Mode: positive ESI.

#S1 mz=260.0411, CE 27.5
55.0187 [0.04]; 84.0815 [0.03]; 85.0113 [0.05] C4H5S+; 118.0654 [0.23] C8H8N+; 119.0733 [0.12] C8H9N+•; 150.0373 [0.15] C8H8NS+; 151.0451 [0.04]; 152.0531 [0.03]; 162.0551 [0.03]; 163.0629 [0.09]; 164.0708 [0.05] C9H10NO2+ (loss of CH4OS2); 179.0401 [0.03]; 196.0428 [1.00] C9H10NO2S+ (loss of CH4OS); 197.0506 [0.10]
Result: Ion C10H14NO3S2+, likely [M+H]+ of C10H13NO3S2; structure open.

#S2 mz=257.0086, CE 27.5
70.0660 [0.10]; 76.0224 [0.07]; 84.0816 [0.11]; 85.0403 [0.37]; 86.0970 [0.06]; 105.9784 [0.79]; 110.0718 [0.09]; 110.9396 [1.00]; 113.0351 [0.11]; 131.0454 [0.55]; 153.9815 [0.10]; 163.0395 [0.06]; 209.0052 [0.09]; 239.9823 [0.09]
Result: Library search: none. No formula scored well. By mass alone: 113.0351 C4H5N2O2+.

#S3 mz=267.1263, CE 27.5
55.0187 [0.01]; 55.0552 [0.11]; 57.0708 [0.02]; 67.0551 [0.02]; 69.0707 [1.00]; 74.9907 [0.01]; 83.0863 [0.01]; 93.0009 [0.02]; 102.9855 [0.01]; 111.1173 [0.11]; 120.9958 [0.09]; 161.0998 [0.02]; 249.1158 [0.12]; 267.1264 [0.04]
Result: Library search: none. No formula scored well. Losses from the precursor: H2O to 249.1158. By mass alone: 111.1173 C8H15+.

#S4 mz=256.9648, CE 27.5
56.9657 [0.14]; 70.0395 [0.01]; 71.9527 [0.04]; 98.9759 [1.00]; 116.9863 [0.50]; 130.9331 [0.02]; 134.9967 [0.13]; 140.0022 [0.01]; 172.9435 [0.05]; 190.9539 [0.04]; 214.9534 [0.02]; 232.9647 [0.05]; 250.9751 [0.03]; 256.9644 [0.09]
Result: Likely inorganic or metal-containing ion.

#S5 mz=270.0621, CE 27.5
79.0550 [0.03]; 88.0765 [0.04]; 94.0657 [0.04]; 106.0656 [0.04] C7H8N+; 118.0656 [0.32] C8H8N+; 119.0733 [0.04]; 120.0813 [0.23] C8H10N+; 134.0599 [0.03]; 150.0371 [0.05] C8H8NS+; 150.0550 [0.07] C8H8NO2+; 164.0708 [0.50] C9H10NO2+; 165.0787 [1.00] C9H11NO2+•; 196.0428 [0.14] C9H10NO2S+ (loss of C3H6S); 270.0634 [0.03] precursor
Result: Ion formula probably C12H16NO2S2+.

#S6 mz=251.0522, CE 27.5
58.0660 [0.45] C3H8N+; 68.0503 [0.23] C4H6N+; 70.0659 [0.20] C4H8N+; 74.0067 [0.29] C2H4NS+; 84.0815 [0.42] C5H10N+; 85.0403 [0.30] C3H5N2O+; 98.9847 [1.00]; 104.9833 [0.20] C3H5S2+; 116.0710 [0.41] C5H10NO2+; 130.0501 [0.57] C5H8NO3+; 131.0453 [0.23] C4H7N2O3+; 148.0250 [0.30] C5H10NS2+; 177.0330 [0.78] C5H9N2O3S+ (loss of C3H6S); 251.0520 [0.27] precursor
Result: Ion C8H15N2O3S2+, likely [M+H]+ of C8H14N2O3S2; structure open. Class: Carboxylic acids and derivatives.
Structure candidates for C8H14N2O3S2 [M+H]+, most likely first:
0.22 C=CCSSCC(N)C(=O)NCC(=O)O (in silico)
0.78 other

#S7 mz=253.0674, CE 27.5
55.0187 [0.23] C3H3O+; 73.0115 [0.25] C3H5S+; 74.0067 [0.53] C2H4NS+; 84.0451 [0.20] C4H6NO+; 85.0403 [0.36] C3H5N2O+; 92.0171 [0.13] C2H6NOS+; 98.9847 [0.26]; 112.0397 [0.23] C5H6NO2+; 113.0350 [0.11] C4H5N2O2+; 130.0501 [1.00] C5H8NO3+; 131.0453 [0.25] C4H7N2O3+; 150.0407 [0.20] C5H12NS2+; 177.0330 [0.82] C5H9N2O3S+ (loss of C3H8S); 253.0698 [0.07] precursor
Result: Likely 2-[[2-amino-3-(propyldisulfanyl)propanoyl]amino]acetic acid, CCCSSCC(N)C(=O)NCC(=O)O or a close isomer (C8H16N2O3S2, [M+H]+). Class: Carboxylic acids and derivatives.
Structure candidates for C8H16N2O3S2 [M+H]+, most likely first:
0.72 2-[[2-amino-3-(propyldisulfanyl)propanoyl]amino]acetic acid, CCCSSCC(N)C(=O)NCC(=O)O
0.28 other

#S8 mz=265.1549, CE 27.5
55.0551 [0.12] C4H7+; 57.0582 [0.01]; 72.0816 [1.00] C4H10N+; 120.0811 [0.14] C8H10N+; 166.0865 [0.10] C9H12NO2+ (loss of C5H9NO); 265.1545 [0.02] precursor
Result: Likely Valylphenylalanine, CC(C)C(N)C(=O)NC(Cc1ccccc1)C(=O)O or a close isomer (C14H20N2O3, [M+H]+). Class: Carboxylic acids and derivatives.
Structure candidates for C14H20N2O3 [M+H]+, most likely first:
0.77 Valylphenylalanine, CC(C)C(N)C(=O)NC(Cc1ccccc1)C(=O)O
0.23 other

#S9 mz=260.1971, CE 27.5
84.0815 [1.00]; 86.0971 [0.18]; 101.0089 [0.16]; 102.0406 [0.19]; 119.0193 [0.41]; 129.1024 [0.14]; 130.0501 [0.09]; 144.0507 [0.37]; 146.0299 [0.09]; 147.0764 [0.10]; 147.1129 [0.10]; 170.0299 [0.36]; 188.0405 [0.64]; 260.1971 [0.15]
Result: Tentatively H-Lys-Leu-OH, CC(C)CC(NC(=O)C(N)CCCCN)C(=O)O or a related isomer (C12H25N3O3, [M+H]+). Much of the strong signal is not assigned to this ion.

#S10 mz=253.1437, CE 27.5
79.0550 [0.18] C6H7+; 81.0706 [0.35] C6H9+; 91.0548 [0.21] C7H7+; 93.0705 [0.31] C7H9+; 98.9847 [1.00]; 105.0704 [0.23] C8H9+; 109.0652 [0.24] C7H9O+; 121.0651 [0.69] C8H9O+; 133.1013 [0.20] C10H13+; 147.1170 [0.19] C11H15+; 199.1121 [0.23] C14H15O+ (loss of 3 H2O); 217.1225 [0.51] C14H17O2+ (loss of 2 H2O); 235.1331 [0.23] C14H19O3+ (loss of H2O); 253.1437 [0.19] precursor
Result: The ion is C14H21O4+.

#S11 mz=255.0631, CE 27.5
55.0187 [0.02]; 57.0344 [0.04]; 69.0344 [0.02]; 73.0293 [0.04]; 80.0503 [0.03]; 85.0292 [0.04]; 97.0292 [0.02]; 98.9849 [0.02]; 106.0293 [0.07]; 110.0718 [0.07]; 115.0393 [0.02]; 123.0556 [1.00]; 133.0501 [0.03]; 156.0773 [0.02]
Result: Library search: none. No formula scored well. By mass alone: 123.0556 C6H7N2O+, 110.0718 C5H8N3+.

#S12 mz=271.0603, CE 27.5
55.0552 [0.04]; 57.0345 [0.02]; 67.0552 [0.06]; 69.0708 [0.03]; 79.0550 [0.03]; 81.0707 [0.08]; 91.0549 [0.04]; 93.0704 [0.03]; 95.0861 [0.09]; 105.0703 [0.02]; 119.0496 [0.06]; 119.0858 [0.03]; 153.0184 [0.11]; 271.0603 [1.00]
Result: The ion is C15H11O5+.

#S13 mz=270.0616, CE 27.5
94.0657 [0.03]; 106.0655 [0.03]; 118.0655 [0.30] C8H8N+; 119.0735 [0.04]; 120.0811 [0.19] C8H10N+; 134.0603 [0.03]; 146.0602 [0.02]; 147.0679 [0.03]; 150.0372 [0.05] C8H8NS+; 150.0551 [0.08] C8H8NO2+; 164.0707 [0.38] C9H10NO2+; 165.0786 [1.00] C9H11NO2+•; 196.0428 [0.12] C9H10NO2S+ (loss of C3H6S); 197.0509 [0.02]
Result: Ion formula probably C12H16NO2S2+.

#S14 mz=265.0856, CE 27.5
69.0343 [0.89] C4H5O+; 81.0455 [0.15] C4H5N2+; 84.0450 [0.14] C4H6NO+; 99.0268 [0.21] C5H7S+; 116.0169 [0.22] C4H6NOS+; 116.0533 [0.13] C5H10NS+; 119.0165 [0.39] C4H7O2S+; 122.0716 [1.00]; 130.0501 [0.27] C5H8NO3+; 144.0115 [0.39] C5H6NO2S+; 144.0479 [0.50] C6H10NOS+; 162.0584 [0.15] C6H12NO2S+; 230.0485 [0.52] C9H12NO4S+ (loss of H2O + NH3); 248.0589 [0.30] C9H14NO5S+ (loss of NH3)
Result: The ion is C9H17N2O5S+. Class: Carboxylic acids and derivatives.

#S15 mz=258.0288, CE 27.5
56.9657 [0.15]; 58.0660 [0.25] C3H8N+; 61.0116 [0.21] C2H5S+; 70.0660 [0.12] C4H8N+; 73.0292 [0.16] C3H5O2+; 74.0067 [0.15] C2H4NS+; 84.0815 [0.24] C5H10N+; 85.0291 [0.11] C4H5O2+; 86.0971 [0.10] C5H12N+; 98.9757 [0.13]; 104.9833 [1.00] C3H5S2+; 120.0117 [0.22] C3H6NO2S+; 186.0443 [0.11]; 194.0307 [0.77] C6H12NO2S2+ (loss of CH4OS)
Result: Ion formula probably C7H16NO3S3+.

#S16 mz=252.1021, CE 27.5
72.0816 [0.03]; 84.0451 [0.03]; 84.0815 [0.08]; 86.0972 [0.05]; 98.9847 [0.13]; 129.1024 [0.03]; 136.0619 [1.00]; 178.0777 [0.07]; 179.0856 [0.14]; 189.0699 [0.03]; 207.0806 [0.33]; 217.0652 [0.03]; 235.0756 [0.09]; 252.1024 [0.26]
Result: Ion formula probably C16H14NO2+. Much of the strong signal is not assigned to this ion.

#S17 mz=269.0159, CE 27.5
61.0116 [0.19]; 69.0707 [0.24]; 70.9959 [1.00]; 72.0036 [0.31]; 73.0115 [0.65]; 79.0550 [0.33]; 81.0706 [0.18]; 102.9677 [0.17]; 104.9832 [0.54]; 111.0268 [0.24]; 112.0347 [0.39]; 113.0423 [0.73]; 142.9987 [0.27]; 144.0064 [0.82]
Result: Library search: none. No formula scored well.

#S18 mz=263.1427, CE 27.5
56.0503 [0.02]; 69.0708 [0.13] C5H9+; 70.0659 [0.12] C4H8N+; 84.0452 [0.01]; 84.0814 [0.02]; 86.0971 [1.00] C5H12N+; 91.0549 [0.02]; 104.0536 [0.02]; 120.0809 [0.02]; 133.0320 [0.02]; 150.0586 [0.08] C5H12NO2S+; 161.0298 [0.02]; 191.0397 [0.01]; 263.1433 [0.05] precursor
Result: Ion C11H23N2O3S+, likely [M+H]+ of C11H22N2O3S; structure open. Class: Carboxylic acids and derivatives.
Structure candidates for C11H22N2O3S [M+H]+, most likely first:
0.17 Leu-met, CSCCC(NC(=O)C(N)CC(C)C)C(=O)O
0.07 H-Ile-Met-OH, CCC(C)C(N)C(=O)NC(CCSC)C(=O)O
0.76 other

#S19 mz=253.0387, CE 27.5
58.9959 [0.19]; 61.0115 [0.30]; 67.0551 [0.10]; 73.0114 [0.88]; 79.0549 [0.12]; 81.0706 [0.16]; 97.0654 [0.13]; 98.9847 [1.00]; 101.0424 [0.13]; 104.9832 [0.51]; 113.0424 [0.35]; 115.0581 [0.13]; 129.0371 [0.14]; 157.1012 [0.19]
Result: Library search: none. No formula scored well. By mass alone: 97.0654 C6H9O+.

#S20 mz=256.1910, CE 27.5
55.0551 [0.06] C4H7+; 62.0609 [1.00] C2H8NO+; 67.0551 [0.15] C5H7+; 69.0708 [0.05] C5H9+; 79.0550 [0.10] C6H7+; 81.0706 [0.22] C6H9+; 91.0548 [0.06] C7H7+; 93.0705 [0.12] C7H9+; 95.0861 [0.05] C7H11+; 107.0859 [0.06] C8H11+; 149.1328 [0.05] C11H17+; 238.1803 [0.83] C14H24NO2+ (loss of H2O); 239.1642 [0.11] C14H23O3+ (loss of NH3); 256.1923 [0.07] precursor
Result: A weak lead: NAE 12:2;O, C14H25NO3, [M+H]+.

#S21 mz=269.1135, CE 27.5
60.0453 [0.66] C2H6NO+; 83.0611 [0.11] C4H7N2+; 110.0717 [1.00]; 119.0496 [0.16] C8H7O+; 123.0444 [0.18] C7H7O2+; 136.0621 [0.11]; 136.0758 [0.63] C8H10NO+; 137.0665 [0.12]; 156.0769 [0.09]; 165.0548 [0.34] C9H9O3+; 182.0813 [0.61] C9H12NO3+ (loss of C3H5NO2); 223.1080 [0.22] C11H15N2O3+ (loss of CH2O2); 251.1506 [0.09]; 269.1129 [0.14] precursor
Result: Tentatively Ser-Tyr, NC(CO)C(=O)NC(Cc1ccc(O)cc1)C(=O)O or a related isomer (C12H16N2O5, [M+H]+). Class: Carboxylic acids and derivatives.
Structure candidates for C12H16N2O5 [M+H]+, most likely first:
0.55 Ser-Tyr, NC(CO)C(=O)NC(Cc1ccc(O)cc1)C(=O)O
0.45 other

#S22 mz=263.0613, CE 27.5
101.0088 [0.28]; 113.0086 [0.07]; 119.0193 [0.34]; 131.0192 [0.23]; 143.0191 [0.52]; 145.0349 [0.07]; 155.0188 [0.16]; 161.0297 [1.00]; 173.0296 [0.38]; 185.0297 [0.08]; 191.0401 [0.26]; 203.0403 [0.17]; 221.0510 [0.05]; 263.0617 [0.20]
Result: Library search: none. No formula scored well. Losses from the precursor: C2H4O2 to 203.0403, C5H8O4 to 131.0192, C6H10O5 to 101.0088.

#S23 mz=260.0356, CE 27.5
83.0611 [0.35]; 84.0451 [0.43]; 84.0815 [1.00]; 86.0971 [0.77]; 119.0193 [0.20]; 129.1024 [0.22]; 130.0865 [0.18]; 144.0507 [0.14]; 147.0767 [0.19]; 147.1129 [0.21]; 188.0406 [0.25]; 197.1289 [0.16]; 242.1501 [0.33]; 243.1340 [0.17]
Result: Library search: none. No formula scored well.

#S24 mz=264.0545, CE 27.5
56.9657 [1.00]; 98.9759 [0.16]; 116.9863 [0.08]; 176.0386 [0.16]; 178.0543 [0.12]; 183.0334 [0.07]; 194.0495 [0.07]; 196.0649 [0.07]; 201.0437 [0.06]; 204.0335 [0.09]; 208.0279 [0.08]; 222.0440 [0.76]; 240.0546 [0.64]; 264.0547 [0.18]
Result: Likely calcium adduct ion: CaC11H14NO4+.

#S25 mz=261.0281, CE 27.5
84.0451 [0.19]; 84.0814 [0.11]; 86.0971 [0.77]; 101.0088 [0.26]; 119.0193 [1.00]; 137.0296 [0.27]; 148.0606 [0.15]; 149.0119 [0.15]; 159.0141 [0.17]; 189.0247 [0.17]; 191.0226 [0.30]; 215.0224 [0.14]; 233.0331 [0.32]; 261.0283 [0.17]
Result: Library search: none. No formula scored well. Losses from the precursor: CO to 233.0331, CH2O2 to 215.0224.

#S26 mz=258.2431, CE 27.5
55.0551 [0.08] C4H7+; 57.0708 [0.10] C4H9+; 58.0661 [0.01]; 69.0707 [0.10] C5H9+; 70.0702 [0.01]; 71.0864 [0.04] C5H11+; 72.0816 [0.23] C4H10N+; 83.0862 [0.07] C6H11+; 85.1020 [0.01]; 88.0764 [0.02]; 90.0920 [0.19] C4H12NO+; 97.1016 [0.03]; 212.2374 [1.00] C14H30N+ (loss of CH2O2); 258.2444 [0.08] precursor
Result: Tentatively 2-aminopentadecanoic acid, CCCCCCCCCCCCCC(N)C(=O)O or a related isomer (C15H31NO2, [M+H]+).
Structure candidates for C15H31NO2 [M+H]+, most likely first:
0.54 2-aminopentadecanoic acid, CCCCCCCCCCCCCC(N)C(=O)O
0.05 2-amino-13-methyltetradecanoic acid, CC(C)CCCCCCCCCCC(N)C(=O)O
0.41 other

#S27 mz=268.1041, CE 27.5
119.0357 [0.01]; 136.0620 [1.00] C5H6N5+ protonated adenine; 268.1046 [0.05] precursor
Result: Likely Adenosine, Nc1ncnc2c1ncn2C1OC(CO)C(O)C1O (C10H13N5O4, [M+H]+).
Structure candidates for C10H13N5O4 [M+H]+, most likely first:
0.84 Adenosine, Nc1ncnc2c1ncn2C1OC(CO)C(O)C1O
0.16 other

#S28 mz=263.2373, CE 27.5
55.0552 [0.16] C4H7+; 67.0551 [0.88] C5H7+; 69.0707 [0.19] C5H9+; 79.0550 [0.22] C6H7+; 81.0706 [1.00] C6H9+; 91.0549 [0.19] C7H7+; 93.0706 [0.22] C7H9+; 95.0862 [0.81] C7H11+; 109.1017 [0.40] C8H13+; 121.1016 [0.17] C9H13+; 123.1172 [0.19] C9H15+; 133.1012 [0.14] C10H13+; 245.2266 [0.29] C18H29+ (loss of H2O); 263.2373 [0.66] precursor
Result: The ion is C18H31O+. Class: Fatty Acyls.

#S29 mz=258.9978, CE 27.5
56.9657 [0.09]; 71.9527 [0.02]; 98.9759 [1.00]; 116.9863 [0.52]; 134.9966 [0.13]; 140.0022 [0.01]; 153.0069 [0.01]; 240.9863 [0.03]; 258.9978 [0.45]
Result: Likely inorganic or metal-containing ion.

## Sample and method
Species named by the depositors: Allium macrostemon
Mass spectrometer: Q Exactive
Project: Reference metabolome of Allium macrostemon, several tissues, redundant spectra removed
